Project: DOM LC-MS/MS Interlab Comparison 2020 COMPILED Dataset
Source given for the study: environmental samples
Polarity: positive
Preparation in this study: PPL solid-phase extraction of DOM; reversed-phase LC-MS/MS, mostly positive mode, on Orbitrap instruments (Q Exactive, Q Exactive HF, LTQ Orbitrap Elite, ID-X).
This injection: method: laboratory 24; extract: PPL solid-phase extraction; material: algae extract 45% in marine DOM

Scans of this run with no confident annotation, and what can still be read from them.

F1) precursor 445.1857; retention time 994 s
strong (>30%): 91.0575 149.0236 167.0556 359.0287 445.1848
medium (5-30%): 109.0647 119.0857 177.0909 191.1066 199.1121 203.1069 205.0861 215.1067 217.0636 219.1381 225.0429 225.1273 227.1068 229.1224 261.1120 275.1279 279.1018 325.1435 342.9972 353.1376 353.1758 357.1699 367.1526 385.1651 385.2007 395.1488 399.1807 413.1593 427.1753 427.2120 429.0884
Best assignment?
Tentative composition C24H29O8+. This scan alone may not settle the call.

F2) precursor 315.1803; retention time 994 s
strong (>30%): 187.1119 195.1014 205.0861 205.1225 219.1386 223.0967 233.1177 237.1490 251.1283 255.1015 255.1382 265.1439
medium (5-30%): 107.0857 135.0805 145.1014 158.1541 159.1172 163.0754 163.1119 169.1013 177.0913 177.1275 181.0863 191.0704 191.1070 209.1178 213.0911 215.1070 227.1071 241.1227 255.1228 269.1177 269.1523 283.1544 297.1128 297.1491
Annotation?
Fragments: 265.1439 C15H21O4+, 205.1225 C13H17O2+. Ion C16H27O6+, likely [M+H]+ of C16H26O6; structure open. (p = 0.88)

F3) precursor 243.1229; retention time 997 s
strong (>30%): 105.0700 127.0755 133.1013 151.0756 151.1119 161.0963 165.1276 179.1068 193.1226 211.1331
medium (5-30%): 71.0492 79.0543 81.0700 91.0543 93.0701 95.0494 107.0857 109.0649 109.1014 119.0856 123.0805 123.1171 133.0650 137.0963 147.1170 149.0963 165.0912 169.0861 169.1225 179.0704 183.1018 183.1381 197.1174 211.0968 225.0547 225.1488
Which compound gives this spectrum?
Main product ions: 179.1068 C11H15O2+, 165.1276 C11H17O+, 133.1013 C10H13+. Ion C12H19O5+, likely [M+H]+ of C12H18O5; structure open. (p = 0.85)

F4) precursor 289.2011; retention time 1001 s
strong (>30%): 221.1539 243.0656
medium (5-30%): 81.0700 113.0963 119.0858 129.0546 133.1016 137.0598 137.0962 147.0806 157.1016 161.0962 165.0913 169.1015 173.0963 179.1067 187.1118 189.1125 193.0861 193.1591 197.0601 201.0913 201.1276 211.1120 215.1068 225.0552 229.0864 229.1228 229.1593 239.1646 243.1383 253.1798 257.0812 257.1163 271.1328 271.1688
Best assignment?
The ion is C15H29O5+. This scan alone may not settle the call.

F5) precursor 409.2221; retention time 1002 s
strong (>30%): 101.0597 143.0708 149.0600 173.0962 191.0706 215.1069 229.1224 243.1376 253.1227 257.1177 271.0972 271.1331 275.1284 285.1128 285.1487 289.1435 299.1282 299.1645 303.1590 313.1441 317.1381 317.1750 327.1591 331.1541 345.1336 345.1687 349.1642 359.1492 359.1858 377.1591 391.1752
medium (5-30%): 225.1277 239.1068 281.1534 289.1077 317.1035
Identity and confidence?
Fragment formulas: 359.1858 C21H27O5+, 331.1541 C19H23O5+, 327.1591 C20H23O4+. Tentative composition C22H33O7+. (p = 0.80)

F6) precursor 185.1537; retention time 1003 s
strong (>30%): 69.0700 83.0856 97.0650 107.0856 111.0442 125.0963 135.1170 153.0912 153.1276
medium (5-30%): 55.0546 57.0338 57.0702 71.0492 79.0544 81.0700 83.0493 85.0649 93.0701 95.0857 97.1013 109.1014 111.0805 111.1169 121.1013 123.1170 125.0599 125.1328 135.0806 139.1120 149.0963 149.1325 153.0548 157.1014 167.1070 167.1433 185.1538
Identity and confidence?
Ion C11H21O2+, likely [M+H]+ of C11H20O2; structure open. (p = 0.90)

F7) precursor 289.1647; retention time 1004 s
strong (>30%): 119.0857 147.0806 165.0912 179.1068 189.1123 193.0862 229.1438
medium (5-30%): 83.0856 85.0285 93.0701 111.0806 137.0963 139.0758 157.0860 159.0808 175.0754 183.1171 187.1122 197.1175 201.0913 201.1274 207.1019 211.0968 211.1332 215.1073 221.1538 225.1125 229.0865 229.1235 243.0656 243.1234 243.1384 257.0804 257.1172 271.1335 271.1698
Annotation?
Assigned ions: 193.0862 C11H13O3+, 189.1123 C9H17O4+, 179.1068 C11H15O2+, 147.0806 C10H11O+. Ion C14H25O6+, likely [M+H]+ of C14H24O6; structure open. (p = 0.97)

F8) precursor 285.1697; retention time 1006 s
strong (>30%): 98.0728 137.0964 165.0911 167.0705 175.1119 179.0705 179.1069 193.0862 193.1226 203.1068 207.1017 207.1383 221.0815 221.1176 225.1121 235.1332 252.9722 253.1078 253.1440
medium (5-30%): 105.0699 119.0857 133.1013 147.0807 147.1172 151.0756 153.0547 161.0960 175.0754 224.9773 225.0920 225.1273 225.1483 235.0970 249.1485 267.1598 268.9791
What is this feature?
Fragment formulas: 235.1332 C14H19O3+, 225.1121 C12H17O4+, 207.1383 C13H19O2+, 193.1226 C12H17O2+, 167.0705 C9H11O3+, 165.0911 C10H13O2+. Ion C15H25O5+, likely [M+H]+ of C15H24O5; structure open. (p = 0.90)

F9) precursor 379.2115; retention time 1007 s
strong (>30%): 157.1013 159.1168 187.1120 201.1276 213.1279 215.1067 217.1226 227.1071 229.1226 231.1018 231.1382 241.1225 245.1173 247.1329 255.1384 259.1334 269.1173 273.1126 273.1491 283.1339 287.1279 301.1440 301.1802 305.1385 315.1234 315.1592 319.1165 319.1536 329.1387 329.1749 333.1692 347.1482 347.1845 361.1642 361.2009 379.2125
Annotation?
Assigned ions: 361.2009 C21H29O5+, 333.1692 C19H25O5+, 319.1536 C18H23O5+, 301.1440 C18H21O4+, 273.1491 C17H21O3+, 259.1334 C16H19O3+. Tentative composition C21H31O6+. (p = 0.64)

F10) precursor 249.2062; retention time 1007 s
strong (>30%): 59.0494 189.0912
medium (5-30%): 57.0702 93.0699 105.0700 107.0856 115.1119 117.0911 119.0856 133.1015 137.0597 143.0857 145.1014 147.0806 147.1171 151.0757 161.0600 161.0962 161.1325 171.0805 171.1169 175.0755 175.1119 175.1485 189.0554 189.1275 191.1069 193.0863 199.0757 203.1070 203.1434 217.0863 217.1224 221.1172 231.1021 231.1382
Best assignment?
Ion C13H29O4+, likely [M+H]+ of C13H28O4; structure open.

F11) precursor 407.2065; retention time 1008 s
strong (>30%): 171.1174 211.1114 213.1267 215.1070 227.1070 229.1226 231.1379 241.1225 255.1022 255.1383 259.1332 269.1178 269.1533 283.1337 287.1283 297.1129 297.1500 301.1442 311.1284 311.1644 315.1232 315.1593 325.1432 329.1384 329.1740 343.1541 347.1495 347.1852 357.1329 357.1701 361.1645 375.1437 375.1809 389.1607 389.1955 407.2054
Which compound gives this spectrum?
Fragment formulas: 389.1955 C22H29O6+, 315.1593 C19H23O4+. Tentative composition C22H31O7+. (p = 0.89).
Candidates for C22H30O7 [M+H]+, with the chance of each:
  Nigakilactone K, COC1=CC(C)C2CC3OC(=O)C=C4C(C)(O)C(OC)C(O)C(C43C)C2(C)C1=O, p=0.10
  none of these, p=0.90

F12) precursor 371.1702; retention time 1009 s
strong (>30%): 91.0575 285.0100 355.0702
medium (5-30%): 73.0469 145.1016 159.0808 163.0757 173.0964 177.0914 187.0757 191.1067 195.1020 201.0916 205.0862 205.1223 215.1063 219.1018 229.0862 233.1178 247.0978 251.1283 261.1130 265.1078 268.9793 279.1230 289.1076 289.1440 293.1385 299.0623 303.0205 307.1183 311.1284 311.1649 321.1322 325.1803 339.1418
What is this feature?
Likely siloxane background ion. (p = 0.95)

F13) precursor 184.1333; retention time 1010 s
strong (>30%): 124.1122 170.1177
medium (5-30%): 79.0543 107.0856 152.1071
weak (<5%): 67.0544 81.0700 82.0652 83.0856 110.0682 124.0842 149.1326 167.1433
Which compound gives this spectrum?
Main product ions: 170.1177 C9H16NO2+, 124.1122 C8H14N+. Ion C10H18NO2+, likely [M+H]+ of C10H17NO2; structure open. (p = 0.85).
Candidates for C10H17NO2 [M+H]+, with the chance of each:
  methyl 8-cyanooctanoate, COC(=O)CCCCCCCC#N, p=0.34
  none of these, p=0.66

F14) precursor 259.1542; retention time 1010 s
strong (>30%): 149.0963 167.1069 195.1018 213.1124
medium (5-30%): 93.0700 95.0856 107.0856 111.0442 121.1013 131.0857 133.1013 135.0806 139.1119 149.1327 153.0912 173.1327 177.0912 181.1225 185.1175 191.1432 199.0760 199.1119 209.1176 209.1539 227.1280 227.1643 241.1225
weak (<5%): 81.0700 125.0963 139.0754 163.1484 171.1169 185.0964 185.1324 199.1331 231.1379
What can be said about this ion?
Peaks explained: 213.1124 C11H17O4+, 195.1018 C11H15O3+, 167.1069 C10H15O2+. [M+H]+ of C13H22O5; a weak lead is dimethyl 4-oxoundecanedioate, COC(=O)CCCCCCC(=O)CCC(=O)OC or something close to it. (p = 0.50).
Candidates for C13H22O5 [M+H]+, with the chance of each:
  dimethyl 4-oxoundecanedioate, COC(=O)CCCCCCC(=O)CCC(=O)OC, p=0.14
  none of these, p=0.86

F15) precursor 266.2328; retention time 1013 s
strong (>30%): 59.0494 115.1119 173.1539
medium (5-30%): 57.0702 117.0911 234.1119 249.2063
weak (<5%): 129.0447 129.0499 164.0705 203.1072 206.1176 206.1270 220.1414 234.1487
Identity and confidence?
[M+NH4]+ of C13H28O4; a weak lead is Tri(propylene glycol) butyl ether, CCCCOCC(C)OCC(C)OCC(C)O or something close to it. (p = 0.55).
Candidates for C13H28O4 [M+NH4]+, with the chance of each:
  Tri(propylene glycol) butyl ether, CCCCOCC(C)OCC(C)OCC(C)O, p=0.37
  3-[3-(3-butoxypropoxy)propoxy]propan-1-ol, CCCCOCCCOCCCOCCCO, p=0.14
  none of these, p=0.49

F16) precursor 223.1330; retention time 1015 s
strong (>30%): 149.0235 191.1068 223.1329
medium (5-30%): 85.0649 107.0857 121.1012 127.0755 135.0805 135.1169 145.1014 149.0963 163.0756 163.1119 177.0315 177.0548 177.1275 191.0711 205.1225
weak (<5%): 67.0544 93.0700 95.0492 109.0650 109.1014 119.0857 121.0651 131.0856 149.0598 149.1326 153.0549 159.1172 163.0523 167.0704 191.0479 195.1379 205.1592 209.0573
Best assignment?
Assigned ions: 191.1068 C12H15O2+, 163.1119 C11H15O+, 145.1014 C11H13+. Ion C13H19O3+, likely [M+H]+ of C13H18O3; structure open. Some main peaks are unassigned, so the spectrum may be mixed.
